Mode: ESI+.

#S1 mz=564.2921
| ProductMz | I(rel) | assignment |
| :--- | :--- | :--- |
| 547.267 | 100 | C33H39O7+ (NH3 lost) |
| 564.299 | 52 | C33H42NO7+ precursor |
| 119.085 | 22 | C9H11+ |
| 413.196 | 13 | C24H29O6+ |
| 279.124 | 8 | C15H19O5+ |
| 133.064 | 6 | C9H9O+ |
| 461.206 | 2 |  |
| 534.291 | 2 |  |
| 427.189 | 1 |  |
Ion formula probably C33H42NO7+. (p = 0.57). Eluted at 1.5 min.

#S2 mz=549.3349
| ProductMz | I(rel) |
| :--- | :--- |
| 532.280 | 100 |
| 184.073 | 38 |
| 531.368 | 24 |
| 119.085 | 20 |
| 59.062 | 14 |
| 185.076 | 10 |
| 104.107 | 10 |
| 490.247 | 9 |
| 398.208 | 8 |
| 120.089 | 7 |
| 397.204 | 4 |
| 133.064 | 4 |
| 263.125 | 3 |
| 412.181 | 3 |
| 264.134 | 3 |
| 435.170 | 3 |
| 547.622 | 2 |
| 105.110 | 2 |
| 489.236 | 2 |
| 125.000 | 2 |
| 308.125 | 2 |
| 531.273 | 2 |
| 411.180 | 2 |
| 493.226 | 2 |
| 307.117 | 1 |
Low-mass fragments fit 119.085 C9H11+, 104.107 C5H14NO+. Eluted at 2.0 min.

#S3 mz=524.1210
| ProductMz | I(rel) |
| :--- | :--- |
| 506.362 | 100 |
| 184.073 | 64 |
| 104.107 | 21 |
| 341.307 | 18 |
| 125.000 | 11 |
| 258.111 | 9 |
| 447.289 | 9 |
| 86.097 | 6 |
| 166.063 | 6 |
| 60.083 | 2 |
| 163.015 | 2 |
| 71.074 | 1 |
Low-mass fragments fit 104.107 C5H14NO+, 86.097 C5H12N+. Eluted at 2.4 min.

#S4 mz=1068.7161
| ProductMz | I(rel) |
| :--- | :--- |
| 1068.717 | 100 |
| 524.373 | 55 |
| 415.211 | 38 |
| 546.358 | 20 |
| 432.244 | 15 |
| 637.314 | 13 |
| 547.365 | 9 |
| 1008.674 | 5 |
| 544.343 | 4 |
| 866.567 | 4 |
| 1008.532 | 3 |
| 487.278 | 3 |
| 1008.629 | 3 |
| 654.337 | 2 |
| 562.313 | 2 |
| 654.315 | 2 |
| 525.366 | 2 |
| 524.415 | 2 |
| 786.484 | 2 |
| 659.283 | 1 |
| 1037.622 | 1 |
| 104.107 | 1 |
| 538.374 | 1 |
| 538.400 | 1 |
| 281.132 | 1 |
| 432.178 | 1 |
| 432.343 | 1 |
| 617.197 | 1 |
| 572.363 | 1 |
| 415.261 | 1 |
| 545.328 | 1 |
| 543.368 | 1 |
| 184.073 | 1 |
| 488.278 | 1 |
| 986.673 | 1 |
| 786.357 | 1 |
Ion formula probably C50H108N3O16P2+. This ion alone may not settle the call. Eluted at 2.5 min.

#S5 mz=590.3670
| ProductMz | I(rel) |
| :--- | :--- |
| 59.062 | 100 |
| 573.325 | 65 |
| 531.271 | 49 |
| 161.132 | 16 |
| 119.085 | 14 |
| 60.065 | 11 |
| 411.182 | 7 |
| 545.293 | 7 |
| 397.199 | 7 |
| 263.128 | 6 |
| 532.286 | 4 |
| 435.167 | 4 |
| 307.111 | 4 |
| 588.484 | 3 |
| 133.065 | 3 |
Low-mass fragments fit 161.132 C12H17+, 119.085 C9H11+. Eluted at 3.1 min.

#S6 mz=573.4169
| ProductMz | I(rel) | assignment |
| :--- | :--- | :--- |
| 573.413 | 100 | C35H57O6+ precursor |
| 161.131 | 21 | C12H17+ |
| 59.062 | 9 |  |
| 397.205 | 7 |  |
| 119.084 | 6 | C9H11+ |
| 263.126 | 3 | C15H19O4+ |
| 556.467 | 3 |  |
| 133.064 | 3 | C9H9O+ |
| 513.212 | 3 |  |
| 361.090 | 2 |  |
| 556.402 | 2 |  |
| 411.190 | 2 |  |
| 133.097 | 2 |  |
| 157.105 | 2 |  |
| 133.103 | 2 |  |
| 295.113 | 1 |  |
| 135.079 | 1 | C9H11O+ |
| 556.318 | 1 |  |
| 295.226 | 1 | C18H31O3+ |
| 513.320 | 1 |  |
| 279.164 | 1 |  |
| 307.125 | 1 |  |
| 415.274 | 1 |  |
| 411.209 | 1 |  |
| 182.081 | 1 |  |
| 111.043 | 1 | C6H7O2+ |
| 88.114 | 1 |  |
| 261.110 | 1 |  |
| 121.098 | 1 |  |
| 187.116 | 1 |  |
| 413.253 | 1 |  |
| 182.192 | 1 |  |
| 307.112 | 1 |  |
| 295.158 | 1 |  |
| 128.956 | 1 |  |
Ion formula probably C35H57O6+. (p = 0.58). Eluted at 4.1 min.
Chance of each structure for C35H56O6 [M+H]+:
- 0.15 22-Dehydroclerosterol glucoside, C=C(C)C(C=CC(C)C1CCC2C3CC=C4CC(OC5OC(CO)C(O)C(O)C5O)CCC4(C)C3CCC12C)CC
- 0.06 CCC(C(C)C)C(OC(C)=O)C(OC(C)=O)C(C)C1CCC2C3CC=C4CC(OC(C)=O)CCC4(C)C3CCC12C
- 0.03 CCCCC1CCC2(CCC(C)C(CC=C(C)C=CC(O)C(C)C=CC(=O)O)O2)OC1C=CC(C)=CCC(O)CC
- 0.76 none of these

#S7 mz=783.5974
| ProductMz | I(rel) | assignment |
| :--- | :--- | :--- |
| 480.277 | 100 |  |
| 783.592 | 72 | C44H83N2O7S+ precursor |
| 498.288 | 48 | C26H44NO6S+ |
| 766.565 | 39 | C44H80NO7S+ (NH3 lost) |
| 462.266 | 25 |  |
| 337.250 | 6 |  |
| 355.262 | 5 | C24H35O2+ |
| 126.021 | 4 | C2H8NO3S+ |
| 393.299 | 4 | C24H41O4+ |
| 748.565 | 4 |  |
| 319.244 | 3 |  |
| 413.264 | 2 |  |
| 184.073 | 2 |  |
| 478.750 | 1 |  |
| 445.327 | 1 |  |
C44H83N2O7S+; most likely C44H79NO7S as [M+NH4]+. No structure assigned. (p = 0.81). Eluted at 4.5 min.
Chance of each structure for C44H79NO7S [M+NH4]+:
- 0.18 CCCCCCCCC=CCCCCCCCCOC1CCC2(C)C(C1)CC(O)C1C2CC(O)C2(C)C(C(C)CCC(=O)NCCS(=O)(=O)O)CCC12 (in silico)
- 0.82 none of these

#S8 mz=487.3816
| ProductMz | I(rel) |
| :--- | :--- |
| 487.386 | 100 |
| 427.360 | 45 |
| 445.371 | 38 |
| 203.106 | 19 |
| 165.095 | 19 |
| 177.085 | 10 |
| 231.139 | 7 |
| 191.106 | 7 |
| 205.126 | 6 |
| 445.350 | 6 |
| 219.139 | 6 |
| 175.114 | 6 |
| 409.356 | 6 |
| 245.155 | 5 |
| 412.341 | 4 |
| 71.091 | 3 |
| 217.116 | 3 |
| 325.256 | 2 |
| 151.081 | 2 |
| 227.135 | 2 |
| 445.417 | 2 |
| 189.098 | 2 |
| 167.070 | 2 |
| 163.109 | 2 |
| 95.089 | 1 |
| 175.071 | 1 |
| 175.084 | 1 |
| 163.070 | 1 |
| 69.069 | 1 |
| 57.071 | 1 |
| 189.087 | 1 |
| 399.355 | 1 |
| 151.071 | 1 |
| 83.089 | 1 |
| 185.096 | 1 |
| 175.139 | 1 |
Neutral losses: C2H2O to 445.371, C2H4O2 to 427.360. Formula candidates: C28H55O4S+ 0.18. Eluted at 6.8 min.

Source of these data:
Organism or sample type: Mus musculus
Strain: C57BL/6
Time: 24 weeks of age
Treatment: high-fat diet, diet reversed to control
Material: plasma
Study: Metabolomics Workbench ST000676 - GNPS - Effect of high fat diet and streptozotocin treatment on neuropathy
